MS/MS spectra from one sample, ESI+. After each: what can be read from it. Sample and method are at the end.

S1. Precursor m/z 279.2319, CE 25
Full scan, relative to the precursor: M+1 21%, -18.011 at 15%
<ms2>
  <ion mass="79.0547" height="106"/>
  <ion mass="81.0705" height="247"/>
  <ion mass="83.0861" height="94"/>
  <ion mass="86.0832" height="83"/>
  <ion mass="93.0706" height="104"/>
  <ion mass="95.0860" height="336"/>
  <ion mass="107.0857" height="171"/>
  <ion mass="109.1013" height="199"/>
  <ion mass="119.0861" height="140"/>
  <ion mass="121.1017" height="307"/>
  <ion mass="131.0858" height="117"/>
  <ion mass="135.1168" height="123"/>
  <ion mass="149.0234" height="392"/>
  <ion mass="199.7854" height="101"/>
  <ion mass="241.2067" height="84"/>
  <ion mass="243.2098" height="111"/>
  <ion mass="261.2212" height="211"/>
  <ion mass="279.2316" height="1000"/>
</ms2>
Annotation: The ion is C18H31O2+. Elutes at 19.2 min.
Annotated peaks: m/z 79.0547 C6H7+; m/z 81.0705 C6H9+ (loss of C12H22O2); m/z 83.0861 C6H11+ (loss of C12H20O2); m/z 93.0706 C7H9+ (loss of C11H22O2); m/z 95.0860 C7H11+ (loss of C11H20O2); m/z 107.0857 C8H11+ (loss of C10H20O2); m/z 109.1013 C8H13+ (loss of C10H18O2); m/z 119.0861 C9H11+ (loss of C9H20O2); m/z 121.1017 C9H13+ (loss of C9H18O2); m/z 131.0858 C10H11+ (loss of C8H20O2); m/z 135.1168 C10H15+ (loss of C8H16O2); m/z 279.2316 C18H31O2+ precursor

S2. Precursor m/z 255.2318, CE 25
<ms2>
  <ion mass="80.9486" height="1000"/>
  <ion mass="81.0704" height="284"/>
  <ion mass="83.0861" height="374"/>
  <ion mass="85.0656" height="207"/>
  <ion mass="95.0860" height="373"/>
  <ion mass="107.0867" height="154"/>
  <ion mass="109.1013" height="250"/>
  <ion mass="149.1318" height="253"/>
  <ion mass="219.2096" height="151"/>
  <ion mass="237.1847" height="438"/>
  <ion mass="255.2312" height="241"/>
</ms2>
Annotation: The ion is C16H31O2+. The spectrum may be mixed. Elutes at 19.2 min.

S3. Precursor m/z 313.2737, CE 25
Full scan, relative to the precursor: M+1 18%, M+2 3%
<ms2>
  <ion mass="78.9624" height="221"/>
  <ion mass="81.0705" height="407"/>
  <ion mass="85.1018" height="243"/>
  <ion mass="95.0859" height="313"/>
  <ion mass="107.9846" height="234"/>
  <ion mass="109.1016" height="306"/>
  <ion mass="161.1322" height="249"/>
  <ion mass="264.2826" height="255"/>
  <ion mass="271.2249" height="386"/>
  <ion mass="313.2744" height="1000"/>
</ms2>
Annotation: Best ion formula, uncertain: C19H37O3+. Elutes at 19.2 min.
Annotated peaks: m/z 81.0705 C6H9+; m/z 85.1018 C6H13+; m/z 95.0859 C7H11+; m/z 109.1016 C8H13+; m/z 161.1322 C12H17+ (loss of C7H20O3); m/z 313.2744 C19H37O3+ precursor
Candidates for C19H36O3 [M+H]+, with the chance of each: formyl octadecanoate, CCCCCCCCCCCCCCCCCC(=O)OC=O (10%); Glycidyl Palmitate, CCCCCCCCCCCCCCCC(=O)OCC1CO1 (4%); Methyl 3-oxooctadecanoate, CCCCCCCCCCCCCCCC(=O)CC(=O)OC (3%); not listed (83%)

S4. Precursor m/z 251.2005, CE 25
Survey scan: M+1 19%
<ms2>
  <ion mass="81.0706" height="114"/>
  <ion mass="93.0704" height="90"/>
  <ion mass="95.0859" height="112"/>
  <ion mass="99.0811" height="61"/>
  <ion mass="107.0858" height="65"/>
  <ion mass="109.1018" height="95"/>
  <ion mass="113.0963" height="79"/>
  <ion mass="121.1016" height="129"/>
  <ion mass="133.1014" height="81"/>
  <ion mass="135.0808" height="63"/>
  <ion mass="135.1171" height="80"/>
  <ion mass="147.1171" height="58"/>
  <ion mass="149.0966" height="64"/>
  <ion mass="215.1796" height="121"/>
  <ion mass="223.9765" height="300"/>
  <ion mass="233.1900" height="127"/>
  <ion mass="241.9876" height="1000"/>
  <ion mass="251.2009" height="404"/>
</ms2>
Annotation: The ion is C16H27O2+. Elutes at 19.2 min.

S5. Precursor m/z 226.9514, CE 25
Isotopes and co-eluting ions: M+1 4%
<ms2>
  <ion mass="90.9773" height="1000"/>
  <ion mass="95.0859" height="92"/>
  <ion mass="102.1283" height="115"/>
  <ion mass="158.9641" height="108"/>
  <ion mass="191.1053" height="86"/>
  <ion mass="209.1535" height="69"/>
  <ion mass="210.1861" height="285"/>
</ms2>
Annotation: Reads as salt cluster ion (C3HO4F3Na3+). Elutes at 19.3 min.

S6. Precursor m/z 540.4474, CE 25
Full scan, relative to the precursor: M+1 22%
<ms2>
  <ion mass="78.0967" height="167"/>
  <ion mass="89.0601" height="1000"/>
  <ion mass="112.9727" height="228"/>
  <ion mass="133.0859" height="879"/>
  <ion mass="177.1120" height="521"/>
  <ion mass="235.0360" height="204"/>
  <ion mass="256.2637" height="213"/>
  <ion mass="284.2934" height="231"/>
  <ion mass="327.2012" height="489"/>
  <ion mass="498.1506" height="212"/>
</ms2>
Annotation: Best ion formula, uncertain: C28H62NO8+. The call may need more than this one scan. Elutes at 19.3 min.
Candidates for C28H58O8 [M+NH4]+, with the chance of each: CCCCCCCCCCCCCCOCCOCCOCCOCCOCCOCCOCCO (28%); CCCCCCCCCCCCC(C)OCCOCCOCCOCCOCCOCCOCCO (in silico) (6%); not listed (66%)

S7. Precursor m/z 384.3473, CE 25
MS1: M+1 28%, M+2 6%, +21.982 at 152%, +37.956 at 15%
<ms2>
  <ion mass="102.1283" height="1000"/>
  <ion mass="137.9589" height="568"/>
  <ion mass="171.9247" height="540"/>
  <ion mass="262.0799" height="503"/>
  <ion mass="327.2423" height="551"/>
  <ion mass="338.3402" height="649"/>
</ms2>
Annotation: The ion is C23H46NO3+. Elutes at 19.3 min.

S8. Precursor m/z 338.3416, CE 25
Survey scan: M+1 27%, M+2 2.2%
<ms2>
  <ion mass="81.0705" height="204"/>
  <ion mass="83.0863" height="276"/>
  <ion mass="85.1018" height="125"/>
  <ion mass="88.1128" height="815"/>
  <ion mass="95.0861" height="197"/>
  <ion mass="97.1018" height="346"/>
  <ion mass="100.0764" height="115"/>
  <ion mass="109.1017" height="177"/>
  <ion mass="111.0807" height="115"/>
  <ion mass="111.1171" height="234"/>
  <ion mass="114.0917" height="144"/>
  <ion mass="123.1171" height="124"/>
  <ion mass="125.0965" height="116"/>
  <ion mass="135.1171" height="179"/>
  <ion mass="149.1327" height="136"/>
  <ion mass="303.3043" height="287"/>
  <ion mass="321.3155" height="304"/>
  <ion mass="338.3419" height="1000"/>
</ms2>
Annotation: Ion C22H44NO+, likely [M+H]+ of C22H43NO; structure open. Likely class: Fatty Acyls. Elutes at 19.3 min.
Annotated peaks: m/z 81.0705 C6H9+; m/z 83.0863 C6H11+; m/z 85.1018 C6H13+; m/z 88.1128 C5H14N+; m/z 95.0861 C7H11+; m/z 97.1018 C7H13+; m/z 100.0764 C5H10NO+; m/z 109.1017 C8H13+; m/z 111.0807 C7H11O+; m/z 111.1171 C8H15+; m/z 114.0917 C6H12NO+; m/z 123.1171 C9H15+; m/z 125.0965 C8H13O+; m/z 135.1171 C10H15+; m/z 149.1327 C11H17+ (loss of C11H27NO); m/z 338.3419 C22H44NO+ precursor

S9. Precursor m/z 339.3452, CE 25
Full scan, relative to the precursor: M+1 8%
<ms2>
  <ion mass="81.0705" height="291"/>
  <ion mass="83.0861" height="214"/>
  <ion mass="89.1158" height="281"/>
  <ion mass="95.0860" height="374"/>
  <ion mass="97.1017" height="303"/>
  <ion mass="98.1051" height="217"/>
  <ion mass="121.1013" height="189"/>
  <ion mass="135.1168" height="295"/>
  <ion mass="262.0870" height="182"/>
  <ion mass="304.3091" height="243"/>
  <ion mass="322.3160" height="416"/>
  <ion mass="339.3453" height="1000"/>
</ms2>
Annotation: The ion is C22H44NO+. Likely class: Fatty Acyls. The selected precursor is its M+1 isotope peak. Elutes at 19.3 min.

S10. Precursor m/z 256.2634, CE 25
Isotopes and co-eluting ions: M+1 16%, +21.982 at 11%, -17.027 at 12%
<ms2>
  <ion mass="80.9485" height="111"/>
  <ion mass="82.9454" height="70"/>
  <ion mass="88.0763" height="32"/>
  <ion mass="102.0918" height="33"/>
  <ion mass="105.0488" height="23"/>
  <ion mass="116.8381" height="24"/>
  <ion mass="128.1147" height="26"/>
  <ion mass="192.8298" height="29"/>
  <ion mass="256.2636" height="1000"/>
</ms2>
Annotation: Best ion formula, uncertain: C16H34NO+. This scan alone may not settle the call. Elutes at 19.3 min.

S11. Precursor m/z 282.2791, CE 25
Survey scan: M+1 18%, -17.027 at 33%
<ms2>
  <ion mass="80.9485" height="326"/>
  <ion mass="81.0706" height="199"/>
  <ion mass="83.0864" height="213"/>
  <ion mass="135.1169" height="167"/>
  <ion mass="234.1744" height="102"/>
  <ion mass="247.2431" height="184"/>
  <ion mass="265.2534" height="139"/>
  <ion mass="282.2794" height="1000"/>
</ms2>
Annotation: The ion is C18H36NO+. Possibly formed in the source. Elutes at 19.3 min.
Annotated peaks: m/z 81.0706 C6H9+; m/z 83.0864 C6H11+ (loss of C12H25NO); m/z 135.1169 C10H15+ (loss of C8H21NO); m/z 247.2431 C18H31+ (loss of H2O + NH3); m/z 265.2534 C18H33O+ (loss of NH3); m/z 282.2794 C18H36NO+ precursor

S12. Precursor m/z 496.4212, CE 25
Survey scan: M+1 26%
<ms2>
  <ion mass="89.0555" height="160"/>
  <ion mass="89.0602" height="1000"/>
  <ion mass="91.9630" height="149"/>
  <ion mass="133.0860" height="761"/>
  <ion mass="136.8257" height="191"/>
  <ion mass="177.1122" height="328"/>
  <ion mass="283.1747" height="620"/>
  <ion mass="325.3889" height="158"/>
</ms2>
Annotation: Ion C26H58NO7+, likely [M+NH4]+ of C26H54O7; structure open. Elutes at 19.3 min.
Candidates for C26H54O7 [M+NH4]+, with the chance of each: 3,6,9,12,15,18-Hexaoxadotriacontan-1-ol, CCCCCCCCCCCCCCOCCOCCOCCOCCOCCOCCO (30%); CCCCCCCCCCCCC(C)OCCOCCOCCOCCOCCOCCO (in silico) (5%); not listed (65%)

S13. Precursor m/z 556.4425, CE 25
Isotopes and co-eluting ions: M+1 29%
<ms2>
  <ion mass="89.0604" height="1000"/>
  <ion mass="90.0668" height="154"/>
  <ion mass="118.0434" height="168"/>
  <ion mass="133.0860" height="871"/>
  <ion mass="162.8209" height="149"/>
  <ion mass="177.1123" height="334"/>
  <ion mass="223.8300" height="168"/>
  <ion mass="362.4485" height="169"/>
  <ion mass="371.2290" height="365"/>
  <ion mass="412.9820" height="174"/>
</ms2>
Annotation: Likely Octaethylene glycol monododecyl ether, CCCCCCCCCCCCOCCOCCOCCOCCOCCOCCOCCOCCO or a close isomer (C28H58O9, [M+NH4]+). Likely class: Organooxygen compounds. Elutes at 19.3 min.
Annotated peaks: m/z 89.0604 C4H9O2+; m/z 133.0860 C6H13O3+; m/z 177.1123 C8H17O4+; m/z 371.2290 C16H35O9+ (loss of C12H27N)
Candidates for C28H58O9 [M+NH4]+, with the chance of each: Octaethylene glycol monododecyl ether, CCCCCCCCCCCCOCCOCCOCCOCCOCCOCCOCCOCCO (73%); not listed (27%)

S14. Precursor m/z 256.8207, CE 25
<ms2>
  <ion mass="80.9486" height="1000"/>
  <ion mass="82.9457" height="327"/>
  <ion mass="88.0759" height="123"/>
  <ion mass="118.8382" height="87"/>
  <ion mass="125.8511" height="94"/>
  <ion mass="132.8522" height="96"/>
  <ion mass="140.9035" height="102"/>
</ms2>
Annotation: Likely inorganic or metal-containing ion. This scan alone may not settle the call. Elutes at 19.3 min.

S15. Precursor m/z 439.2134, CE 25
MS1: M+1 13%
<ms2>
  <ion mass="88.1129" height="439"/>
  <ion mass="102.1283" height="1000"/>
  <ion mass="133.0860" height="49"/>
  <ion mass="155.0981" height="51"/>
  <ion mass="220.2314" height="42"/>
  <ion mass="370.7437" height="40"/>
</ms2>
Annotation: By mass alone: 102.1283 C6H16N+, 88.1129 C5H14N+. Candidate ion formulas, none certain: C27H27N4O2+ (66% of fragment height). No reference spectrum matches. Elutes at 19.3 min.

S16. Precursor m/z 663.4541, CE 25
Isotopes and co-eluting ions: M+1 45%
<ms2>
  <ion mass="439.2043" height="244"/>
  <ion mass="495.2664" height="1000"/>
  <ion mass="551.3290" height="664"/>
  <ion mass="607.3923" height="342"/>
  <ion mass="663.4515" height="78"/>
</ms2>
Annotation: [M+H]+ of C42H63O4P, probably Tris(2,4-di-tert-butylphenyl)phosphate, CC(C)(C)c1ccc(OP(=O)(Oc2ccc(C(C)(C)C)cc2C(C)(C)C)Oc2ccc(C(C)(C)C)cc2C(C)(C)C)c(C(C)(C)C)c1. Elutes at 19.3 min.

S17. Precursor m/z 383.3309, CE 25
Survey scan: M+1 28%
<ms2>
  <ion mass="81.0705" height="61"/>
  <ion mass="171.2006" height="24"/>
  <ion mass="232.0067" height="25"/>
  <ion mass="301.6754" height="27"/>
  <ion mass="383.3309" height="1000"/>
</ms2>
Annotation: Best ion formula, uncertain: C27H43O+. Elutes at 19.3 min.

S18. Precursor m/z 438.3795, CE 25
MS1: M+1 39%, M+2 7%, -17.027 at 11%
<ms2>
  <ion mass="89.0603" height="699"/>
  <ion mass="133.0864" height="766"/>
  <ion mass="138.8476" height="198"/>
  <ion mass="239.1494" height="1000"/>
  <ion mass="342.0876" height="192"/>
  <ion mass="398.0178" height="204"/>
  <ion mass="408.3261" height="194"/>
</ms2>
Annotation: Ion C23H52NO6+, likely [M+NH4]+ of C23H48O6; structure open. Likely class: Organooxygen compounds. Elutes at 19.3 min.
Annotated peaks: m/z 239.1494 C10H23O6+ (loss of C13H29N)
Candidates for C23H48O6 [M+NH4]+, with the chance of each: 2-[2-[2-[2-(2-tridecoxyethoxy)ethoxy]ethoxy]ethoxy]ethanol, CCCCCCCCCCCCCOCCOCCOCCOCCOCCO (15%); CCCCCCCCCCCC(C)OCCOCCOCCOCCOCCO (in silico) (5%); not listed (80%)

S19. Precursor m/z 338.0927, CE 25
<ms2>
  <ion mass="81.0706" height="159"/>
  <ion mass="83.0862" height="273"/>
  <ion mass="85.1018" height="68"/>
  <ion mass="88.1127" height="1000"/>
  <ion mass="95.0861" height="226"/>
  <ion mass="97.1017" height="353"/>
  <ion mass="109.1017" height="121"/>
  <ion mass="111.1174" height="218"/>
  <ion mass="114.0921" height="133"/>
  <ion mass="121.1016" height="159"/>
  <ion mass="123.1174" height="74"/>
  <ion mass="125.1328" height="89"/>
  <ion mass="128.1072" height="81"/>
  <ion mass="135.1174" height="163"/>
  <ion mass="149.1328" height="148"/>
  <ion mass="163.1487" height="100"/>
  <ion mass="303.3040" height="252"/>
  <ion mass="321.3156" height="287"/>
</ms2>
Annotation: By mass alone: 135.1174 C10H15+, 128.1072 C7H14NO+, 125.1328 C9H17+, 123.1174 C9H15+, 121.1016 C9H13+, 114.0921 C6H12NO+, 111.1174 C8H15+, 109.1017 C8H13+, 97.1017 C7H13+, 95.0861 C7H11+, 88.1127 C5H14N+, 85.1018 C6H13+, 83.0862 C6H11+, 81.0706 C6H9+. Formula: undetermined. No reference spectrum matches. The spectrum may be mixed. Elutes at 19.3 min.

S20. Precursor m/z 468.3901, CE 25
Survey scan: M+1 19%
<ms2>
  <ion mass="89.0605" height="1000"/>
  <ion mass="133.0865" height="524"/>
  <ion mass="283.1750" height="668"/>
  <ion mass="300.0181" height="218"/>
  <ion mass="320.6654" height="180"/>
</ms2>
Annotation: Best ion formula, uncertain: C24H54NO7+. Elutes at 19.3 min.
Candidates for C24H50O7 [M+NH4]+, with the chance of each: Hexaethylene glycol monododecyl ether, CCCCCCCCCCCCOCCOCCOCCOCCOCCOCCO (35%); not listed (65%)

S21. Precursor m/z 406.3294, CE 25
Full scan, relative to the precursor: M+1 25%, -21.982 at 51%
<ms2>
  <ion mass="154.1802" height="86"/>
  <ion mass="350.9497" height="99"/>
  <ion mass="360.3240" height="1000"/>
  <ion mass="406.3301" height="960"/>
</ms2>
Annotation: The ion is C23H45NNaO3+. Elutes at 19.3 min.

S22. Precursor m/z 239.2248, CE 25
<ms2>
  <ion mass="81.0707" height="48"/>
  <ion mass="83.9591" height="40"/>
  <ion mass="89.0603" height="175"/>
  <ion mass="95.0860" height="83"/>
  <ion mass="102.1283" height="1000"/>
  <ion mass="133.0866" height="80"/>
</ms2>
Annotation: By mass alone: 102.1283 C6H16N+. Formula: undetermined. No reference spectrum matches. The spectrum may be mixed. Elutes at 19.3 min.

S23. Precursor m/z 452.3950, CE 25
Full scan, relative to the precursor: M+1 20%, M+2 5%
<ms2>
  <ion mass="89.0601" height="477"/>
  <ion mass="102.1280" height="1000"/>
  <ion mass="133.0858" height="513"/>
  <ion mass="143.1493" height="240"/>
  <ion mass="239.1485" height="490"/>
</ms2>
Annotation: Best ion formula, uncertain: C24H54NO6+. Elutes at 19.3 min.

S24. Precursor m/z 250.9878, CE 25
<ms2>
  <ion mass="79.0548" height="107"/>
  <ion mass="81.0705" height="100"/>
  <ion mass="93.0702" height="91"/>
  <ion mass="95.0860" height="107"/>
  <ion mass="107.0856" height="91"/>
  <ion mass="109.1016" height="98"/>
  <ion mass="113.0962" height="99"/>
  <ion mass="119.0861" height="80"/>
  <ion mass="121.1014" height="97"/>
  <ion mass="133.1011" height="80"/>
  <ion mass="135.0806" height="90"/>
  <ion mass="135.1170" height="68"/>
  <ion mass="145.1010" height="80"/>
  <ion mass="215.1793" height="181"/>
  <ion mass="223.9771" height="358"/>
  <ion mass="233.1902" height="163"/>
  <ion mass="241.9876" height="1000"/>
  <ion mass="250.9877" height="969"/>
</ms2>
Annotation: Neutral losses: HCN to 223.9771. Formula: undetermined. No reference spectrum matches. The spectrum may be mixed. Elutes at 19.3 min.

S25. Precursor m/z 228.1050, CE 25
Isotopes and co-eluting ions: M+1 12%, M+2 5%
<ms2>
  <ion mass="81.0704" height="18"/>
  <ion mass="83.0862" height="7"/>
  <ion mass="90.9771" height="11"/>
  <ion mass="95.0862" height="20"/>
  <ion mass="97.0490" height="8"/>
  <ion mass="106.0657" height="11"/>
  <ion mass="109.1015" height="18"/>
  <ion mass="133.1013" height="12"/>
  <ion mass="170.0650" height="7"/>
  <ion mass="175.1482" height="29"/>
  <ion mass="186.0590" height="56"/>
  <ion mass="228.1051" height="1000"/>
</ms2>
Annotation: Neutral losses: C3H6 to 186.0590. By mass alone: 133.1013 C10H13+, 109.1015 C8H13+, 106.0657 C7H8N+, 95.0862 C7H11+, 83.0862 C6H11+, 81.0704 C6H9+. Formula: undetermined. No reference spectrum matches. Elutes at 19.4 min.

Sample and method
Sample origin: Homo sapiens
MS platform: Thermo Q Exactive Orbitrap
This injection: blank or medium control
This injection: material: renal cancer cells; strain: RCC4; extract: methanol-chloroform lipid extraction; genotype: control shRNA (shNC); medium: DMEM with 10% fetal bovine serum; method: positive ion mode
Dataset: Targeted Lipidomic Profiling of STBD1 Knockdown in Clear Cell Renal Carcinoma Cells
